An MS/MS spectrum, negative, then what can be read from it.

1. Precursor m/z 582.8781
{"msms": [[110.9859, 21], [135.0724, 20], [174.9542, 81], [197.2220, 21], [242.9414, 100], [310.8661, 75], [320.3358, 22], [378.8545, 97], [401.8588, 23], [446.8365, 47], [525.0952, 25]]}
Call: Likely inorganic or metal-containing ion. Confidence 0.80. Retention 21.3 min. Collision energy 25.

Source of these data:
Source: Mus musculus
MS platform: Thermo Q Exactive Plus Orbitrap
Method: negative mode, reversed phase C18
Treatment: high-fat diet
Material: liver
Genotype: LBP overexpression knock-in (LBP KI/KI)
Time: 16 weeks
Run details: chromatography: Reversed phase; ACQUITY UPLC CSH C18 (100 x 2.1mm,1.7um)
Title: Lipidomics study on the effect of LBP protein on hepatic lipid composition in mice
